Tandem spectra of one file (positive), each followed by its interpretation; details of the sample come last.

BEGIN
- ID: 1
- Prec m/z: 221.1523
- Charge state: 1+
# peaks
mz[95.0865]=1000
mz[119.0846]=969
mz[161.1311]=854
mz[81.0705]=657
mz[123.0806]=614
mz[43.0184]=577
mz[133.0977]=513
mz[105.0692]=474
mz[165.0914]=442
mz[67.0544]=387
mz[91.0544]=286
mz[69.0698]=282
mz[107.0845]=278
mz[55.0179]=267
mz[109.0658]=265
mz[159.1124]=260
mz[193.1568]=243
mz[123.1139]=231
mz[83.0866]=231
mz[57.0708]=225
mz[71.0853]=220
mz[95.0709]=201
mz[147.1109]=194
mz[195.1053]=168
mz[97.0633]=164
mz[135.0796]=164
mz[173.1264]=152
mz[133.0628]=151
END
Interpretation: Neutral losses: CO to 193.1568, C2H4O2 to 161.1311. Fragments with one fitting formula: 123.0806 C8H11O+, 91.0544 C7H7+, 71.0853 C5H11+, 69.0698 C5H9+, 67.0544 C5H7+, 55.0179 C3H3O+.

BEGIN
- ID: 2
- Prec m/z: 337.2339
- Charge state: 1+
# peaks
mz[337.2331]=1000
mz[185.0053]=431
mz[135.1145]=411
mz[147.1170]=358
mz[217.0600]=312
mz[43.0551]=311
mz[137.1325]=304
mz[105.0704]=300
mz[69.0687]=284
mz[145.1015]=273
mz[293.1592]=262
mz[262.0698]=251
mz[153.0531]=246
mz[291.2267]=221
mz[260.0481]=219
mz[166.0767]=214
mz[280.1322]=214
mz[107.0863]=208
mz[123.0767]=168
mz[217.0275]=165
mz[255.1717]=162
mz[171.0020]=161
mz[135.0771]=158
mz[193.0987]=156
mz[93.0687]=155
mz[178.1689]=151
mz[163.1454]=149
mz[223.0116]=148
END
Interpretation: Fragments with one fitting formula: 137.1325 C10H17+.

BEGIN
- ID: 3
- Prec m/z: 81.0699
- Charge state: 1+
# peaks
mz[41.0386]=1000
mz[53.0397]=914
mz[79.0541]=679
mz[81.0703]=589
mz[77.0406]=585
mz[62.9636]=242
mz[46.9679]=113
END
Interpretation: The ion at 41.0386 would be the monomer if this is a proton-bound dimer. Neutral losses: C2H4 to 53.0397. Fragments with one fitting formula: 79.0541 C6H7+, 41.0386 C3H5+.

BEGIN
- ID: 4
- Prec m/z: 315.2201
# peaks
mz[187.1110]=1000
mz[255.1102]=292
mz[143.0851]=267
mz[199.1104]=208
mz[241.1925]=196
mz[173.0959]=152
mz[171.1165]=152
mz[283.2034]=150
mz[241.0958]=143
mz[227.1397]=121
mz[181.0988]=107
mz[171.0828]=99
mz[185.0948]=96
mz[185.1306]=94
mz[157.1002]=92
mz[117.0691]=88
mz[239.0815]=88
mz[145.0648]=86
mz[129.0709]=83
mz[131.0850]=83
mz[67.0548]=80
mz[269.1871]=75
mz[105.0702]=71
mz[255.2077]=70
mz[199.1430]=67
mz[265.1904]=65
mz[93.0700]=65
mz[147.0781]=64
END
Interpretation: Fragments with one fitting formula: 105.0702 C8H9+, 93.0700 C7H9+.

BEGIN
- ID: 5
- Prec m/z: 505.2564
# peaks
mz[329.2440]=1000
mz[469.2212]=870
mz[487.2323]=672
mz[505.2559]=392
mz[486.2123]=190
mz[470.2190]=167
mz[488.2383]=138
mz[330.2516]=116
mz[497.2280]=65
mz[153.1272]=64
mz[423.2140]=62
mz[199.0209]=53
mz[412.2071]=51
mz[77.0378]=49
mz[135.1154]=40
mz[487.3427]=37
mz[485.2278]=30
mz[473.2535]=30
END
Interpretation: Neutral losses: H2O + NH3 to 470.2190. Fragments with one fitting formula: 153.1272 C10H17O+.

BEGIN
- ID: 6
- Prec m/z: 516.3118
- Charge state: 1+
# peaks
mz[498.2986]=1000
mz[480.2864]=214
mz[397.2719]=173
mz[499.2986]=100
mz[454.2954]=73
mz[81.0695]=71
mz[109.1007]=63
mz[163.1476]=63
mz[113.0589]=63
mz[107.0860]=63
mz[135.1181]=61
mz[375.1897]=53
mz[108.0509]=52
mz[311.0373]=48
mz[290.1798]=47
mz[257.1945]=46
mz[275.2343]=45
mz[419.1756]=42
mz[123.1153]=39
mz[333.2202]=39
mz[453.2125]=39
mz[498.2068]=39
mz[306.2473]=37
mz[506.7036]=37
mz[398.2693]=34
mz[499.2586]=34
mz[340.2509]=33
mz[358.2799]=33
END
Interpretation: Fragments with one fitting formula: 163.1476 C12H19+, 109.1007 C8H13+, 81.0695 C6H9+.

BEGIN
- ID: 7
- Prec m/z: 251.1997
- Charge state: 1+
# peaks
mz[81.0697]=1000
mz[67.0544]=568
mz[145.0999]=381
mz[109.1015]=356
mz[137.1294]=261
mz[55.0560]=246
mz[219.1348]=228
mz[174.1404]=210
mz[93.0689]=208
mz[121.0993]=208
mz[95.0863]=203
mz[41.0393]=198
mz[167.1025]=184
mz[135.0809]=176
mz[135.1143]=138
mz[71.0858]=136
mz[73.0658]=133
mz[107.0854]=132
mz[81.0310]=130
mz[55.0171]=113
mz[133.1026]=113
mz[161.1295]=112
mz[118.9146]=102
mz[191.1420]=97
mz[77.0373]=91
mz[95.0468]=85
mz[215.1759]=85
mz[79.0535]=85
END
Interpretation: Fragments with one fitting formula: 109.1015 C8H13+, 107.0854 C8H11+, 81.0697 C6H9+, 71.0858 C5H11+, 67.0544 C5H7+.

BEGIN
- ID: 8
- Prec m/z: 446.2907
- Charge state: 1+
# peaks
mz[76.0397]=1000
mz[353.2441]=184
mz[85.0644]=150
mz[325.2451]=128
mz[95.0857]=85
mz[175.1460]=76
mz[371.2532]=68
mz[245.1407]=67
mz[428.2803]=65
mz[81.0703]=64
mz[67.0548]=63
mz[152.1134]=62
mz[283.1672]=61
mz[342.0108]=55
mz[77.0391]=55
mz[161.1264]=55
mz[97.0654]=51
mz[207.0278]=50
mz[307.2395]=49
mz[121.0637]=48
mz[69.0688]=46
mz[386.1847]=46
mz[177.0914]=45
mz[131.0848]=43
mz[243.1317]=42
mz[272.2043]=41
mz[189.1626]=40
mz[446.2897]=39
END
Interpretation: Fragments with one fitting formula: 95.0857 C7H11+, 85.0644 C5H9O+.

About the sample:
Sample origin: Homo sapiens
Acquired on: 6545 Q-TOF LC/MS
Project: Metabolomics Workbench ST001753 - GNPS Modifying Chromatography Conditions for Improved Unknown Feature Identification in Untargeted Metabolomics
